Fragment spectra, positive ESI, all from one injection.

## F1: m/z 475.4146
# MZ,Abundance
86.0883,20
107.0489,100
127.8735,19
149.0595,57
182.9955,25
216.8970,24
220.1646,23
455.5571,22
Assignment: Tentatively octadecyl 3-(3-tert-butyl-4-hydroxyphenyl)propanoate, CCCCCCCCCCCCCCCCCCOC(=O)CCc1ccc(O)c(C(C)(C)C)c1 or a related isomer (C31H54O3, [M+H]+). Likely class: Fatty Acyls. A better scan would help confirm this. It comes off at 14.5 min. Energy setting: 35.
Peak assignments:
107.0489 C7H7O+
149.0595 C9H9O2+
Candidates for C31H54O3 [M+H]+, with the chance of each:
octadecyl 3-(3-tert-butyl-4-hydroxyphenyl)propanoate, CCCCCCCCCCCCCCCCCCOC(=O)CCc1ccc(O)c(C(C)(C)C)c1 66%
tetradecyl 3-(3,5-ditert-butyl-4-hydroxyphenyl)propanoate, CCCCCCCCCCCCCCOC(=O)CCc1cc(C(C)(C)C)c(O)c(C(C)(C)C)c1 4%
not listed 30%

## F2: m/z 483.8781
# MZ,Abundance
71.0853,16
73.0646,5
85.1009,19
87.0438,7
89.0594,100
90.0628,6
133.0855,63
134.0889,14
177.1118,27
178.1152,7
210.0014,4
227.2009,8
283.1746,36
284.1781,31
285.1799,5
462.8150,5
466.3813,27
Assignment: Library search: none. No formula scored well. By mass alone: 89.0594 C4H9O2+, 87.0438 C4H7O2+, 85.1009 C6H13+, 71.0853 C5H11+. Commonly read as 89.0594 (polyethylene glycol unit), though other structures fit. The spectrum may be mixed. It comes off at 14.5 min. Energy setting: 35.

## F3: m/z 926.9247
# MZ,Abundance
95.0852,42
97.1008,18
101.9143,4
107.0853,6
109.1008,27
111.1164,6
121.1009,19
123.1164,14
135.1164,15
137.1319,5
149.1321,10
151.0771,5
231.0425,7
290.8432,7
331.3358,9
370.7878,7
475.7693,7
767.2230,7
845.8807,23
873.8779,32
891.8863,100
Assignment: Best ion formula, uncertain: C62H120NO3+. It comes off at 14.5 min. Energy setting: 35.
Peak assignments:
95.0852 C7H11+
97.1008 C7H13+
107.0853 C8H11+
109.1008 C8H13+
111.1164 C8H15+
121.1009 C9H13+
123.1164 C9H15+
135.1164 C10H15+
137.1319 C10H17+
149.1321 C11H17+
331.3358 C24H43+
845.8807 C61H113+ (loss of CH7NO3)
873.8779 C62H113O+ (loss of 2 H2O + NH3)
891.8863 C62H115O2+ (loss of H2O + NH3)

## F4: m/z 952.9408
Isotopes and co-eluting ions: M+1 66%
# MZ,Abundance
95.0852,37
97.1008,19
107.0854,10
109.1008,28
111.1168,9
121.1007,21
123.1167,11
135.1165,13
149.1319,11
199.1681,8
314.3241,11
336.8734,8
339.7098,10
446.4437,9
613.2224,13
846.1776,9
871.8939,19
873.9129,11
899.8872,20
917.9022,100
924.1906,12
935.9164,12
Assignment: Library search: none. No formula scored well. Losses from the precursor: H2O + NH3 to 917.9022. By mass alone: 149.1319 C11H17+, 135.1165 C10H15+, 123.1167 C9H15+, 121.1007 C9H13+, 111.1168 C8H15+, 109.1008 C8H13+, 107.0854 C8H11+, 97.1008 C7H13+, 95.0852 C7H11+. It comes off at 14.5 min. Energy setting: 35.

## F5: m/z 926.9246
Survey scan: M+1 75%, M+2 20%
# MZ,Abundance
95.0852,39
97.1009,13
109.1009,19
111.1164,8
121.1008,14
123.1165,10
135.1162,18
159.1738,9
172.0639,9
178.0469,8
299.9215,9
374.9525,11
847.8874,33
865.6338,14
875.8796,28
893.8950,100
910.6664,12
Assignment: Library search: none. No formula scored well. By mass alone: 159.1738 C10H23O+, 135.1162 C10H15+, 123.1165 C9H15+, 121.1008 C9H13+, 111.1164 C8H15+, 109.1009 C8H13+, 97.1009 C7H13+, 95.0852 C7H11+. It comes off at 14.5 min. Energy setting: 35.

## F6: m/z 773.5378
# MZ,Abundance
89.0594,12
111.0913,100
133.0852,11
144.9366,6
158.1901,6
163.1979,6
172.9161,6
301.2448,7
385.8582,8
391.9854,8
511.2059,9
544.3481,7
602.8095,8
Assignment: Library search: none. No formula scored well. By mass alone: 158.1901 C10H24N+, 111.0913 C6H11N2+, 89.0594 C4H9O2+. The spectrum may be mixed. It comes off at 14.5 min. Energy setting: 35.

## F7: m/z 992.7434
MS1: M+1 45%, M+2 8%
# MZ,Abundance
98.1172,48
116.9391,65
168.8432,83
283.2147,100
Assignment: Ion formula C50H106NO17+; adduct and structure open. A better scan would help confirm this. Much of the strong signal is not assigned to this ion. It comes off at 14.5 min. Energy setting: 35.

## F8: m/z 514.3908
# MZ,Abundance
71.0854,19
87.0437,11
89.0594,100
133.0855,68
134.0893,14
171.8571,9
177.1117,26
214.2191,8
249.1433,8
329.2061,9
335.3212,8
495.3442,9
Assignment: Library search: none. No formula scored well. By mass alone: 89.0594 C4H9O2+, 87.0437 C4H7O2+, 71.0854 C5H11+. Commonly read as 89.0594 (polyethylene glycol unit), though other structures fit. It comes off at 14.6 min. Energy setting: 35.

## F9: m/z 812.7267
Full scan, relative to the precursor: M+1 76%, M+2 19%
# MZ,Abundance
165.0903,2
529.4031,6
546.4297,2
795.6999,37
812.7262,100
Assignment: Best ion formula, uncertain: C56H94NO2+. It comes off at 14.6 min. Energy setting: 35.
Peak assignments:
165.0903 C10H13O2+
529.4031 C37H53O2+
546.4297 C37H56NO2+
795.6999 C56H91O2+ (loss of NH3)
812.7262 precursor

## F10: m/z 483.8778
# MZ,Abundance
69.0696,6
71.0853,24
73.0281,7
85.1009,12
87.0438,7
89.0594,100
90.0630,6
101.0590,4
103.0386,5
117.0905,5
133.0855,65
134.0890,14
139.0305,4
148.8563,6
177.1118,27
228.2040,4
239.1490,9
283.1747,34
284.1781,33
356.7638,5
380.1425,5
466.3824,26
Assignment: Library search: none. No formula scored well. By mass alone: 117.0905 C6H13O2+, 89.0594 C4H9O2+, 87.0438 C4H7O2+, 85.1009 C6H13+, 73.0281 C3H5O2+, 71.0853 C5H11+, 69.0696 C5H9+. Commonly read as 89.0594 (polyethylene glycol unit), though other structures fit. The spectrum may be mixed. It comes off at 14.6 min. Energy setting: 35.

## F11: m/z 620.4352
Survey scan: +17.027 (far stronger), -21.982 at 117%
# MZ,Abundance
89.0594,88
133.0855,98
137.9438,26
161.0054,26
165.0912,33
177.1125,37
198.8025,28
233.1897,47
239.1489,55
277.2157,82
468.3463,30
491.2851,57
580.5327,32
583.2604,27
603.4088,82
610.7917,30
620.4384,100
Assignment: Tentatively Igepal CA, CC(C)(C)CC(C)(C)c1ccc(OCCOCCOCCOCCOCCOCCOCCOCCOCCO)cc1 or a related isomer (C32H58O10, [M+NH4]+). Likely class: Benzene and substituted derivatives. It comes off at 14.6 min. Energy setting: 35.
Peak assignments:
89.0594 C4H9O2+
165.0912 C10H13O2+
177.1125 C8H17O4+
233.1897 C16H25O+
239.1489 C10H23O6+
277.2157 C18H29O2+
491.2851 C24H43O10+ (loss of C8H19N)
603.4088 C32H59O10+ (loss of NH3)
620.4384 precursor
Candidates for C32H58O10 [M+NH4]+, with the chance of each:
Igepal CA, CC(C)(C)CC(C)(C)c1ccc(OCCOCCOCCOCCOCCOCCOCCOCCOCCO)cc1 38%
CCCCCCCCc1ccc(OCCOCCOCCOCCOCCOCCOCCOCCOCCO)cc1 6%
not listed 56%

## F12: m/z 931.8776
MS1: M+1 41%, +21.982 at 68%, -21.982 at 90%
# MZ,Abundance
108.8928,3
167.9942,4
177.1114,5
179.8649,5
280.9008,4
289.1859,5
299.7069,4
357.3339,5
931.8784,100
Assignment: Best ion formula, uncertain: C59H115N2O5+. Another ion of the same compound would help confirm this. It comes off at 14.6 min. Energy setting: 35.

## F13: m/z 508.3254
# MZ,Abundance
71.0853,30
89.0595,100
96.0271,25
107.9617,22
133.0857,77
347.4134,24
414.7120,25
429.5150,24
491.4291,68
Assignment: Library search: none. No formula scored well. By mass alone: 89.0595 C4H9O2+, 71.0853 C5H11+. Commonly read as 89.0595 (polyethylene glycol unit), though other structures fit. The spectrum may be mixed. It comes off at 14.6 min. Energy setting: 35.

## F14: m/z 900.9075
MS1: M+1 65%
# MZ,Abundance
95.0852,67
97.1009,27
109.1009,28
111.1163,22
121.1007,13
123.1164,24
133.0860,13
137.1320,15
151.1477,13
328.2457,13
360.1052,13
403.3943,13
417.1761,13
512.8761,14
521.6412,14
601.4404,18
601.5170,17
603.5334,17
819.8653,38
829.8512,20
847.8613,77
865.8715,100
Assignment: Best ion formula, uncertain: C60H118NO3+. It comes off at 14.6 min. Energy setting: 35.
Peak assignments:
95.0852 C7H11+
97.1009 C7H13+
109.1009 C8H13+
111.1163 C8H15+
121.1007 C9H13+
123.1164 C9H15+
137.1320 C10H17+
151.1477 C11H19+
819.8653 C59H111+ (loss of CH7NO3)
829.8512 C60H109+ (loss of H9NO3)
847.8613 C60H111O+ (loss of 2 H2O + NH3)
865.8715 C60H113O2+ (loss of H2O + NH3)

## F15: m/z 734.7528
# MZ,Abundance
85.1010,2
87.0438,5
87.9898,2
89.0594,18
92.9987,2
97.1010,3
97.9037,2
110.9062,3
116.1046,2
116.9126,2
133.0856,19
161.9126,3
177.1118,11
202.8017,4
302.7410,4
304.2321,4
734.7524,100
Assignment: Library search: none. No formula scored well. By mass alone: 97.1010 C7H13+, 89.0594 C4H9O2+, 87.0438 C4H7O2+, 85.1010 C6H13+. Commonly read as 89.0594 (polyethylene glycol unit), though other structures fit. The spectrum may be mixed. It comes off at 14.6 min. Energy setting: 35.

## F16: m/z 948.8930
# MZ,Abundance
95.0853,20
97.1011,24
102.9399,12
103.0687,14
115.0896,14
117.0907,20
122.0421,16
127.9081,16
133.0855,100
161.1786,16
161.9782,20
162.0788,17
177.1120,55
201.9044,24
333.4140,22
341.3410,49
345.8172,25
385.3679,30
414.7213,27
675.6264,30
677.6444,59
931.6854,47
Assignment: Best ion formula, uncertain: C60H118NO6+. The spectrum may be mixed. It comes off at 14.6 min. Energy setting: 35.
Peak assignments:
95.0853 C7H11+
97.1011 C7H13+
117.0907 C6H13O2+
341.3410 C22H45O2+
385.3679 C24H49O3+
675.6264 C44H83O4+
677.6444 C44H85O4+

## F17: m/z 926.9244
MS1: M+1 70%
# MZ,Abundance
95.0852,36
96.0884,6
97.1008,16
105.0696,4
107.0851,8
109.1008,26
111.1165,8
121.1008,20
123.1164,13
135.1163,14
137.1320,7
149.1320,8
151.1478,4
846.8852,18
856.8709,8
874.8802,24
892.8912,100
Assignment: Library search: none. No formula scored well. By mass alone: 149.1320 C11H17+, 137.1320 C10H17+, 135.1163 C10H15+, 123.1164 C9H15+, 121.1008 C9H13+, 111.1165 C8H15+, 109.1008 C8H13+, 107.0851 C8H11+, 97.1008 C7H13+, 95.0852 C7H11+. It comes off at 14.6 min. Energy setting: 35.

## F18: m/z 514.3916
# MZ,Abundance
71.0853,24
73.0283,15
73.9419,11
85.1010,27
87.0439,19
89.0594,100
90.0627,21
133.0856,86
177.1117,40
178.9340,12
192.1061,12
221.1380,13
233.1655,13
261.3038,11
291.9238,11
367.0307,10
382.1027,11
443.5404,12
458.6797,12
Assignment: Best ion formula, uncertain: C25H56NO9+. A better scan would help confirm this. The spectrum may be mixed. It comes off at 14.6 min. Energy setting: 35.
Peak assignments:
71.0853 C5H11+
73.0283 C3H5O2+
85.1010 C6H13+
87.0439 C4H7O2+
89.0594 C4H9O2+
177.1117 C8H17O4+
221.1380 C10H21O5+
Candidates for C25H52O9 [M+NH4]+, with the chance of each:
CCCCCCCCCOCCOCCOCCOCCOCCOCCOCCOCCO 39%
not listed 61%

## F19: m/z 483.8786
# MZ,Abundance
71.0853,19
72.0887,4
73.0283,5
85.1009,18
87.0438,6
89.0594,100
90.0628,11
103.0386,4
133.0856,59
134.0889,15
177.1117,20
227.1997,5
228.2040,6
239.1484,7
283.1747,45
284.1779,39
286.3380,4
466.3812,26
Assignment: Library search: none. No formula scored well. By mass alone: 89.0594 C4H9O2+, 87.0438 C4H7O2+, 85.1009 C6H13+, 71.0853 C5H11+. Commonly read as 89.0594 (polyethylene glycol unit), though other structures fit. The spectrum may be mixed. It comes off at 14.6 min. Energy setting: 35.

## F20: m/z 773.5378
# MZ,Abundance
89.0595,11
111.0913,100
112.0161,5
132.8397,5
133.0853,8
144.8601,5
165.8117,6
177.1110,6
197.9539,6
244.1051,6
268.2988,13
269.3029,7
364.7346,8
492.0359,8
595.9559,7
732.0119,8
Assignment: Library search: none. No formula scored well. By mass alone: 111.0913 C6H11N2+, 89.0595 C4H9O2+. The spectrum may be mixed. It comes off at 14.6 min. Energy setting: 35.

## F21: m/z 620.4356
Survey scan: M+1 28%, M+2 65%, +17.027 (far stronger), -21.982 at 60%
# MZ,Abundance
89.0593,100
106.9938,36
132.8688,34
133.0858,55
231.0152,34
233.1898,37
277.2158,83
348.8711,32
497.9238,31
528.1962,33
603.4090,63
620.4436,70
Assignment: Best ion formula, uncertain: C32H62NO10+. It comes off at 14.6 min. Energy setting: 35.
Peak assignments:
89.0593 C4H9O2+
233.1898 C16H25O+
277.2158 C18H29O2+
603.4090 C32H59O10+ (loss of NH3)
Candidates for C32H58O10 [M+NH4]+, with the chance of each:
CCCCCCCCc1ccc(OCCOCCOCCOCCOCCOCCOCCOCCOCCO)cc1 17%
not listed 83%

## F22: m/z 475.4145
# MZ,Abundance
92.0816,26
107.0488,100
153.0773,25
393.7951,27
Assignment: Tentatively octadecyl 3-(3-tert-butyl-4-hydroxyphenyl)propanoate, CCCCCCCCCCCCCCCCCCOC(=O)CCc1ccc(O)c(C(C)(C)C)c1 or a related isomer (C31H54O3, [M+H]+). Likely class: Fatty Acyls. A better scan would help confirm this. It comes off at 14.6 min. Energy setting: 35.
Peak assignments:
107.0488 C7H7O+
Candidates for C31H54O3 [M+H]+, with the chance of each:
octadecyl 3-(3-tert-butyl-4-hydroxyphenyl)propanoate, CCCCCCCCCCCCCCCCCCOC(=O)CCc1ccc(O)c(C(C)(C)C)c1 66%
tetradecyl 3-(3,5-ditert-butyl-4-hydroxyphenyl)propanoate, CCCCCCCCCCCCCCOC(=O)CCc1cc(C(C)(C)C)c(O)c(C(C)(C)C)c1 4%
not listed 30%

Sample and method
Organism or sample type: Homo sapiens
Instrument: Obitrap ID-X Tribrid
Run details: clinical group: deceased body donor; material: tibial bone; method: reversed-phase C18, positive ESI, lipidomics; time: 219 days post-mortem; decomposition stage: Skeletonised
Study: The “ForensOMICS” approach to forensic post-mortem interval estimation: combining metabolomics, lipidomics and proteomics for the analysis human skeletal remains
